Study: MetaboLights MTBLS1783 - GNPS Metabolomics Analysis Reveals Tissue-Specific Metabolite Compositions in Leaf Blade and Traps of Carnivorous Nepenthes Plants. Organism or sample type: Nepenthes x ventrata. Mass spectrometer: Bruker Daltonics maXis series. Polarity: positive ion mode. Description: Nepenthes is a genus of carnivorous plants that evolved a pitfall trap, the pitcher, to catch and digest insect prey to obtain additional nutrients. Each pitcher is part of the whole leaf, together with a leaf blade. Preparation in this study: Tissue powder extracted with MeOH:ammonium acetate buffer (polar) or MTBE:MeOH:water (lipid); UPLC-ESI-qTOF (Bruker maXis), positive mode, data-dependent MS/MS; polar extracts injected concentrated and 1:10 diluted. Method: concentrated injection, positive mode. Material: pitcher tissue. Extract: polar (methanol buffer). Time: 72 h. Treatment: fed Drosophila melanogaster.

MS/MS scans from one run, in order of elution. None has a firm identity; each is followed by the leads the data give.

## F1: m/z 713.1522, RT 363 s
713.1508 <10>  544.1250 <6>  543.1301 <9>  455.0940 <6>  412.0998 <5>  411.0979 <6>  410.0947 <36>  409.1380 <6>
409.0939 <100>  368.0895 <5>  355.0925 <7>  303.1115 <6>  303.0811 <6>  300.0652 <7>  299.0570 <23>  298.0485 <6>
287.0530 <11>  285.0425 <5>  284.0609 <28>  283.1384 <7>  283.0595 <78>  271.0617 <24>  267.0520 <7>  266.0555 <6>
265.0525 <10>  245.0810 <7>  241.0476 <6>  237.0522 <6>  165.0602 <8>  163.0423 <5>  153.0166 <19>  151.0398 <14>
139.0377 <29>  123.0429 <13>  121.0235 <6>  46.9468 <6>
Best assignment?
Likely formula C37H28O15 ([M+H]+, ion C37H29O15+).
Peak assignments: 123.0429 = C7H7O2+ | 139.0377 = C7H7O3+ | 241.0476 = C14H9O4+ | 245.0810 = C14H13O4+ | 283.0595 = C16H11O5+ | 287.0530 = C15H11O6+ | 455.0940 = C23H19O10+ | 543.1301 = C30H23O10+ | 713.1508 = C37H29O15+ (precursor)

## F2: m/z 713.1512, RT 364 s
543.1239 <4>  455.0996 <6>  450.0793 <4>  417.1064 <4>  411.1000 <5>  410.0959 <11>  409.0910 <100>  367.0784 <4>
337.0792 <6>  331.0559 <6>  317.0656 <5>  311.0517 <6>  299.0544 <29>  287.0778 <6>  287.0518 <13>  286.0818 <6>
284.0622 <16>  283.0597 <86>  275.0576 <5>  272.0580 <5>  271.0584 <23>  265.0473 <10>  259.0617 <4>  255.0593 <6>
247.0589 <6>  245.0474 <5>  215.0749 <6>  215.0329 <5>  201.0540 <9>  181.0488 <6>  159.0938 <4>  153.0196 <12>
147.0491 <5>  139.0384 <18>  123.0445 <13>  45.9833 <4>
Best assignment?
Likely formula C37H28O15 ([M+H]+, ion C37H29O15+).
Peak assignments: 123.0445 = C7H7O2+ | 139.0384 = C7H7O3+ | 181.0488 = C9H9O4+ | 201.0540 = C12H9O3+ | 215.0329 = C12H7O4+ | 247.0589 = C13H11O5+ | 265.0473 = C16H9O4+ | 271.0584 = C15H11O5+ | 283.0597 = C16H11O5+ | 299.0544 = C16H11O6+ | 317.0656 = C16H13O7+ | 367.0784 = C20H15O7+ | 409.0910 = C22H17O8+ | 543.1239 = C30H23O10+

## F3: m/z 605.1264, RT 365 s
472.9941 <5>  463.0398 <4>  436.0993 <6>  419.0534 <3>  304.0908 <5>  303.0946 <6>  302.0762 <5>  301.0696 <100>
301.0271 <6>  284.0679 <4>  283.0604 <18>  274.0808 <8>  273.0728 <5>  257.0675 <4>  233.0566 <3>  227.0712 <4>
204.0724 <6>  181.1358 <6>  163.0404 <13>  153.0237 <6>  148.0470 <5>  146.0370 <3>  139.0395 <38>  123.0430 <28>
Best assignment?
Likely formula C31H24O13 ([M+H]+, ion C31H25O13+). A better scan would help confirm this.
Peak assignments: 123.0430 = C7H7O2+ | 139.0395 = C7H7O3+ | 283.0604 = C16H11O5+ | 301.0696 = C16H13O6+

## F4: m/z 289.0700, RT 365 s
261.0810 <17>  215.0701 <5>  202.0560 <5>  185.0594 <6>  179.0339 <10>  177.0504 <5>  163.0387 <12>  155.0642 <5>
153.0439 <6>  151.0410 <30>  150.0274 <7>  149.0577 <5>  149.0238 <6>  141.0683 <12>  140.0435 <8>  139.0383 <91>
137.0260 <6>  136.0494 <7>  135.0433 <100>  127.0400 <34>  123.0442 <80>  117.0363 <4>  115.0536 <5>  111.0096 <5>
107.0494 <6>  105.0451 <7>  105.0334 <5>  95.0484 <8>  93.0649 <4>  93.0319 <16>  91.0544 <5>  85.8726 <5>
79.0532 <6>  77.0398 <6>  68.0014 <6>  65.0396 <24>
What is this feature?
Likely formula C15H12O6 ([M+H]+, ion C15H13O6+). A better scan would help confirm this.
Ranked candidates for C15H12O6 [M+H]+: 2-(3,4-dihydroxyphenyl)-2H-chromene-3,5,7-triol, OC1=Cc2c(O)cc(O)cc2OC1c1ccc(O)c(O)c1: 0.10 | O=C1Oc2cc(O)cc(O)c2CC1c1ccc(O)cc1O: 0.03 | 2-(2,6-dihydroxyphenyl)-5,7-dihydroxy-4H-chromen-3-one, O=C1Cc2c(O)cc(O)cc2OC1c1c(O)cccc1O: 0.03 | something else: 0.84
Peak assignments: 79.0532 = C6H7+ | 91.0544 = C7H7+ | 95.0484 = C6H7O+ | 105.0334 = C7H5O+ | 107.0494 = C7H7O+ | 115.0536 = C9H7+ | 123.0442 = C7H7O2+ | 135.0433 = C8H7O2+ | 139.0383 = C7H7O3+ | 163.0387 = C9H7O3+ | 179.0339 = C9H7O4+ | 185.0594 = C12H9O2+ | 215.0701 = C13H11O3+ (loss of C2H2O3)

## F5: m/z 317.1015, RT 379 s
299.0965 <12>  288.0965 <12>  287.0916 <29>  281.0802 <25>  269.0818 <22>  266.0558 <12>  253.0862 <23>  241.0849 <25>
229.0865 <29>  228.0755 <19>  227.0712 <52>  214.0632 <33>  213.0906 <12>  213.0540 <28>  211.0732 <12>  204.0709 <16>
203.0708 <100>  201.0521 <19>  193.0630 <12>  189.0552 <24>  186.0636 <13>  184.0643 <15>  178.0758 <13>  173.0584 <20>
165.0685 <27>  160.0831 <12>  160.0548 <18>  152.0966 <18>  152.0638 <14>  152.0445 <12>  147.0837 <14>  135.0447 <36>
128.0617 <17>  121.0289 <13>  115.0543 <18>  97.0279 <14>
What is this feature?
The ion is C17H17O6+. A better scan would help confirm this.

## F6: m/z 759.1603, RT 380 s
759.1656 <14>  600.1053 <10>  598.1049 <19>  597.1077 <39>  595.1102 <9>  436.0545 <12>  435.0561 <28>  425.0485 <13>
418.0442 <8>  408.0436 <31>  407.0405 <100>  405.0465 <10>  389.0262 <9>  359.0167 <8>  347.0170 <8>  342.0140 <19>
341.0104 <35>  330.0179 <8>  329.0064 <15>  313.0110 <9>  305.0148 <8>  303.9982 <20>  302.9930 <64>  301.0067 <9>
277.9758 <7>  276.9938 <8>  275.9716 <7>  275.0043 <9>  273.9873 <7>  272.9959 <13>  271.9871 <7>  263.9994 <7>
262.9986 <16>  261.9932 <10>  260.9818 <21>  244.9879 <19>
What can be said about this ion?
Precursor loses C6H10O5 to 597.1077, C12H20O10 to 435.0561. No formula scored well. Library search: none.

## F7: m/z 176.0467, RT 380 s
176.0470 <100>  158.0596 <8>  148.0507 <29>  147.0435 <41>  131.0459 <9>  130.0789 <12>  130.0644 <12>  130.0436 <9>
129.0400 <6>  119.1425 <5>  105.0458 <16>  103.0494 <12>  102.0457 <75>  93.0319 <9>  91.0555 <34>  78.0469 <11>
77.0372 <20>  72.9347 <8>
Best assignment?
Precursor loses CO to 148.0507, C2H2O3 to 102.0457. No formula scored well. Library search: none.

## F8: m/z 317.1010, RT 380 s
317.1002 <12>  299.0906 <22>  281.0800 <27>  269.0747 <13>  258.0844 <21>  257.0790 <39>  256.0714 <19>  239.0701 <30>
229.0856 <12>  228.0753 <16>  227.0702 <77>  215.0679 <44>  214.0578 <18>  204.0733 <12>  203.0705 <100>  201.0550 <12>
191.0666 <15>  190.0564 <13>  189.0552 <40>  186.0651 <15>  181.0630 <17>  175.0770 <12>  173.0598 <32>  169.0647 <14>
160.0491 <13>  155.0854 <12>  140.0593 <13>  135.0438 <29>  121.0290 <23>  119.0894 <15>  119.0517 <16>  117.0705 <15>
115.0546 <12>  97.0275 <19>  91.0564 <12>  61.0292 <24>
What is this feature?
Likely formula C17H16O6 ([M+H]+, ion C17H17O6+).
Peak assignments: 97.0275 = C5H5O2+ | 115.0546 = C9H7+ | 135.0438 = C8H7O2+ | 155.0854 = C12H11+ | 169.0647 = C12H9O+ | 173.0598 = C11H9O2+ | 201.0550 = C12H9O3+ | 203.0705 = C12H11O3+ | 227.0702 = C14H11O3+ (loss of C3H6O3) | 229.0856 = C14H13O3+ (loss of C3H4O3) | 239.0701 = C15H11O3+ (loss of C2H6O3) | 256.0714 = C15H12O4+• | 257.0790 = C15H13O4+ (loss of C2H4O2) | 281.0800 = C17H13O4+ (loss of 2 H2O) | 299.0906 = C17H15O5+ (loss of H2O) | 317.1002 = C17H17O6+ (precursor)
